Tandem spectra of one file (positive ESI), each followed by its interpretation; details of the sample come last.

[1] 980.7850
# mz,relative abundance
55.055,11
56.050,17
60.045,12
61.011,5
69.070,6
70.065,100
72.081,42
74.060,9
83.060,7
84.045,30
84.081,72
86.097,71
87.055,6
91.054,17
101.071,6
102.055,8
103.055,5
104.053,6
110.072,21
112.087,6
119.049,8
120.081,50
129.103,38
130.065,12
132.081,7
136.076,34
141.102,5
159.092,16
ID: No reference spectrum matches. Formula: undetermined. Low-mass fragments fit 159.092 C10H11N2+, 136.076 C8H10NO+, 132.081 C9H10N+, 130.065 C9H8N+, 129.103 C6H13N2O+, 120.081 C8H10N+, 103.055 C8H7+, 102.055 C4H8NO2+, 101.071 C4H9N2O+, 91.054 C7H7+, 87.055 C3H7N2O+, 86.097 C5H12N+, 84.081 C5H10N+, 84.045 C4H6NO+, 83.060 C4H7N2+, 74.060 C3H8NO+, 72.081 C4H10N+, 70.065 C4H8N+, 69.070 C5H9+, 60.045 C2H6NO+, 56.050 C3H6N+, 55.055 C4H7+. Possible markers: 159.092 (tryptophan immonium), 136.076 (tyrosine immonium), 120.081 (phenylalanine immonium). Elutes at 318 s.

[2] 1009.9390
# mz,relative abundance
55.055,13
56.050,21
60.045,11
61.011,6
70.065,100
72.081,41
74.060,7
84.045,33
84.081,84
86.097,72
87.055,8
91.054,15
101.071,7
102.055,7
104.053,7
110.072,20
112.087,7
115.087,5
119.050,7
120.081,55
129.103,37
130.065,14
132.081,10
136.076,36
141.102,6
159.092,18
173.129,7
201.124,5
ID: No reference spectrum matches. Formula: undetermined. Low-mass fragments fit 159.092 C10H11N2+, 136.076 C8H10NO+, 132.081 C9H10N+, 130.065 C9H8N+, 129.103 C6H13N2O+, 120.081 C8H10N+, 115.087 C5H11N2O+, 112.087 C5H10N3+, 102.055 C4H8NO2+, 101.071 C4H9N2O+, 91.054 C7H7+, 87.055 C3H7N2O+, 86.097 C5H12N+, 84.081 C5H10N+, 84.045 C4H6NO+, 74.060 C3H8NO+, 72.081 C4H10N+, 70.065 C4H8N+, 60.045 C2H6NO+, 56.050 C3H6N+, 55.055 C4H7+. Possible markers: 159.092 (tryptophan immonium), 136.076 (tyrosine immonium), 120.081 (phenylalanine immonium). Elutes at 319 s.

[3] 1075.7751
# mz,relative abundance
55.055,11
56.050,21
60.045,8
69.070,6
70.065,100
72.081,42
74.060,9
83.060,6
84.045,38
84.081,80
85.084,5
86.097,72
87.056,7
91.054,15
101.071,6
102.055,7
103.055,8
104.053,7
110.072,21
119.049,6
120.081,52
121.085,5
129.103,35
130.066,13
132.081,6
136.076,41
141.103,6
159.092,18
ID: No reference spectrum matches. Formula: undetermined. Low-mass fragments fit 159.092 C10H11N2+, 141.103 C7H13N2O+, 136.076 C8H10NO+, 132.081 C9H10N+, 130.066 C9H8N+, 120.081 C8H10N+, 103.055 C8H7+, 102.055 C4H8NO2+, 101.071 C4H9N2O+, 91.054 C7H7+, 87.056 C3H7N2O+, 86.097 C5H12N+, 84.081 C5H10N+, 84.045 C4H6NO+, 83.060 C4H7N2+, 74.060 C3H8NO+, 72.081 C4H10N+, 70.065 C4H8N+, 69.070 C5H9+, 60.045 C2H6NO+, 56.050 C3H6N+, 55.055 C4H7+. Possible markers: 159.092 (tryptophan immonium), 136.076 (tyrosine immonium), 120.081 (phenylalanine immonium). Elutes at 319 s.

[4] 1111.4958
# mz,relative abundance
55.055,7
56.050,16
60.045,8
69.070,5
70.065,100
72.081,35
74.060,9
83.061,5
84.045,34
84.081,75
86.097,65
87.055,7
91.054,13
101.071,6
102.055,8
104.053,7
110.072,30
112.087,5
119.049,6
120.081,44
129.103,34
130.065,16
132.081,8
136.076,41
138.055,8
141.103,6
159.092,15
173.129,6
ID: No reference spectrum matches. Formula: undetermined. Low-mass fragments fit 159.092 C10H11N2+, 141.103 C7H13N2O+, 138.055 C7H8NO2+, 136.076 C8H10NO+, 132.081 C9H10N+, 130.065 C9H8N+, 129.103 C6H13N2O+, 120.081 C8H10N+, 112.087 C5H10N3+, 102.055 C4H8NO2+, 101.071 C4H9N2O+, 91.054 C7H7+, 87.055 C3H7N2O+, 86.097 C5H12N+, 84.081 C5H10N+, 84.045 C4H6NO+, 74.060 C3H8NO+, 72.081 C4H10N+, 70.065 C4H8N+, 69.070 C5H9+, 60.045 C2H6NO+, 56.050 C3H6N+, 55.055 C4H7+. Possible markers: 136.076 (tyrosine immonium), 130.065 (indole methylene), 120.081 (phenylalanine immonium). Elutes at 320 s.

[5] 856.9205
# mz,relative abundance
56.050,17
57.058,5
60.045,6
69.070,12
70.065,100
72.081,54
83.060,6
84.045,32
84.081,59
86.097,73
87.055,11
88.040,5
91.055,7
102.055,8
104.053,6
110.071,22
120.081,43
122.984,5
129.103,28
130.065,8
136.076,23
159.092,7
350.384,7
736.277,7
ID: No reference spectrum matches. Formula: undetermined. Low-mass fragments fit 159.092 C10H11N2+, 136.076 C8H10NO+, 130.065 C9H8N+, 129.103 C6H13N2O+, 120.081 C8H10N+, 110.071 C5H8N3+, 102.055 C4H8NO2+, 91.055 C7H7+, 88.040 C3H6NO2+, 87.055 C3H7N2O+, 86.097 C5H12N+, 84.081 C5H10N+, 84.045 C4H6NO+, 83.060 C4H7N2+, 72.081 C4H10N+, 70.065 C4H8N+, 69.070 C5H9+, 60.045 C2H6NO+, 56.050 C3H6N+. Possible markers: 136.076 (tyrosine immonium), 120.081 (phenylalanine immonium), 110.071 (histidine immonium). Elutes at 320 s.

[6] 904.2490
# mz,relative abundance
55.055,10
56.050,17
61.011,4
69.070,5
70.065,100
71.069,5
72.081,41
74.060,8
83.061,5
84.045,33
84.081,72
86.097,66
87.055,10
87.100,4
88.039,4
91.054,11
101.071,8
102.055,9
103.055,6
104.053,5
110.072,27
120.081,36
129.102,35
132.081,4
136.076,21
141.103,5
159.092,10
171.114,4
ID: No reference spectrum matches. Formula: undetermined. Low-mass fragments fit 159.092 C10H11N2+, 136.076 C8H10NO+, 120.081 C8H10N+, 103.055 C8H7+, 102.055 C4H8NO2+, 101.071 C4H9N2O+, 91.054 C7H7+, 87.055 C3H7N2O+, 86.097 C5H12N+, 84.081 C5H10N+, 84.045 C4H6NO+, 74.060 C3H8NO+, 72.081 C4H10N+, 70.065 C4H8N+, 56.050 C3H6N+, 55.055 C4H7+. Possible markers: 136.076 (tyrosine immonium), 120.081 (phenylalanine immonium), 86.097 (leucine or isoleucine immonium). Elutes at 320 s.

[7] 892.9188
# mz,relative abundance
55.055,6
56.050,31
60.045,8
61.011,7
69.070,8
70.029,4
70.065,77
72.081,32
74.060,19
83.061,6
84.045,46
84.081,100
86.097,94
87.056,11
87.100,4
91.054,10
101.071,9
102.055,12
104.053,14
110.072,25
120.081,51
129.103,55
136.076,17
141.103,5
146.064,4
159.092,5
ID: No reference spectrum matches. Formula: undetermined. Low-mass fragments fit 129.103 C6H13N2O+, 120.081 C8H10N+, 102.055 C4H8NO2+, 101.071 C4H9N2O+, 91.054 C7H7+, 87.056 C3H7N2O+, 86.097 C5H12N+, 84.081 C5H10N+, 84.045 C4H6NO+, 83.061 C4H7N2+, 74.060 C3H8NO+, 72.081 C4H10N+, 70.065 C4H8N+, 69.070 C5H9+, 60.045 C2H6NO+, 56.050 C3H6N+, 55.055 C4H7+. Possible markers: 120.081 (phenylalanine immonium), 86.097 (leucine or isoleucine immonium), 84.081 (lysine or pipecolate immonium). Elutes at 321 s.

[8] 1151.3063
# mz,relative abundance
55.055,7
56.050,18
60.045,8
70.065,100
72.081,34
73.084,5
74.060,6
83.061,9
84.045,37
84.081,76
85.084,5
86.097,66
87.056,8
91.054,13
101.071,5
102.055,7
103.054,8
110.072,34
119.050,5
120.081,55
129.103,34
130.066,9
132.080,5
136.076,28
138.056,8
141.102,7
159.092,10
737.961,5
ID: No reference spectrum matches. Formula: undetermined. Low-mass fragments fit 159.092 C10H11N2+, 138.056 C7H8NO2+, 136.076 C8H10NO+, 132.080 C9H10N+, 130.066 C9H8N+, 129.103 C6H13N2O+, 120.081 C8H10N+, 103.054 C8H7+, 102.055 C4H8NO2+, 91.054 C7H7+, 87.056 C3H7N2O+, 86.097 C5H12N+, 84.081 C5H10N+, 84.045 C4H6NO+, 83.061 C4H7N2+, 74.060 C3H8NO+, 72.081 C4H10N+, 70.065 C4H8N+, 60.045 C2H6NO+, 56.050 C3H6N+, 55.055 C4H7+. Possible markers: 136.076 (tyrosine immonium), 120.081 (phenylalanine immonium), 86.097 (leucine or isoleucine immonium). Elutes at 321 s.

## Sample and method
Organism or sample type: Mus musculus
Mass spectrometer: Q Exactive
Sample: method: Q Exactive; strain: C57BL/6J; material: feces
Study: Hyperglycemic Gut Antibiotic Resilience
MassIVE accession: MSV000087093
